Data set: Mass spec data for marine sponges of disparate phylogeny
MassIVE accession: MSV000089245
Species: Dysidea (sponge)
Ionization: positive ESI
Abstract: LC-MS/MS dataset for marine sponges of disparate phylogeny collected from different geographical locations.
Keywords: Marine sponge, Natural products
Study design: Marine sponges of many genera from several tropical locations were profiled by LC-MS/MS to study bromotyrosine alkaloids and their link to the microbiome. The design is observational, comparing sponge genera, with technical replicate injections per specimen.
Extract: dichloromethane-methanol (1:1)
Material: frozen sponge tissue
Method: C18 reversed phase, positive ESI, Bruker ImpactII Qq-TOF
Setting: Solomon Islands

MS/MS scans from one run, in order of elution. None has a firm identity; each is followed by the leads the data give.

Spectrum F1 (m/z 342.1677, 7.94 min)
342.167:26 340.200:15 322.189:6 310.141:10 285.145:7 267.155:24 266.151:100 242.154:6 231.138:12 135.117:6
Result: Likely formula C18H25NO4 ([M+Na]+, ion C18H25NNaO4+).
Annotated peaks: m/z 342.167 precursor | m/z 310.141 C17H21NNaO3+ (loss of CH4O) | m/z 285.145 C16H22NaO3+ (loss of C2H3NO) | m/z 266.151 C16H21NNaO+ (loss of C2H4O3) | m/z 242.154 C16H20NO+ | m/z 231.138 C15H19O2+

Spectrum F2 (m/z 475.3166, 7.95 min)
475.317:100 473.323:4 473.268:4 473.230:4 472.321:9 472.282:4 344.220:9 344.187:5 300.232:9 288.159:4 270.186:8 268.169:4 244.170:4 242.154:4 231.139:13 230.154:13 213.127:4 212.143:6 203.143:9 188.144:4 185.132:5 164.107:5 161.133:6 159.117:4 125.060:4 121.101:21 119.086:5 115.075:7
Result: Ion formula probably C27H43N2O5+.
Annotated peaks: m/z 475.317 precursor | m/z 344.220 C21H30NO3+ | m/z 344.187 C20H26NO4+ | m/z 300.232 C20H30NO+ | m/z 288.159 C17H22NO3+ | m/z 270.186 C18H24NO+ | m/z 268.169 C18H22NO+ | m/z 244.170 C16H22NO+ | m/z 242.154 C16H20NO+ | m/z 230.154 C15H20NO+ | m/z 213.127 C15H17O+ | m/z 212.143 C15H18N+ | m/z 203.143 C14H19O+ | m/z 185.132 C14H17+ | m/z 164.107 C10H14NO+ | m/z 161.133 C12H17+ | m/z 159.117 C12H15+ | m/z 125.060 C7H9O2+ | m/z 119.086 C9H11+ | m/z 115.075 C6H11O2+
Structure candidates for C27H42N2O5 [M+H]+, most likely first: CC(C)C(NC(=O)CON=C1C=C2CCC3C(CCC4(C)C3CCC4(C)O)C2(C)CC1)C(=O)O, p=40% | CC(=O)C1CCC2C3CCC45CC(C)(CCC4(C)C3CCC12C)OC(=O)CNC(C)(C(=O)O)N5, p=3% | not listed, p=57%

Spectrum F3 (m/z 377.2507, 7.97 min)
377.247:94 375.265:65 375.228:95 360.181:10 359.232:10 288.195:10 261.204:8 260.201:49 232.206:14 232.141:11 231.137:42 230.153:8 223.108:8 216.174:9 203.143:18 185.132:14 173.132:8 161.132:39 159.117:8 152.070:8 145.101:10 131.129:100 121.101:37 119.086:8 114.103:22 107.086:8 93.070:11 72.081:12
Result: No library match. Formula: undetermined. Small ions: 173.132 C13H17+, 161.132 C12H17+, 159.117 C12H15+, 152.070 C8H10NO2+, 145.101 C11H13+, 131.129 C5H15N4+, 119.086 C9H11+, 107.086 C8H11+, 93.070 C7H9+, 72.081 C4H10N+.
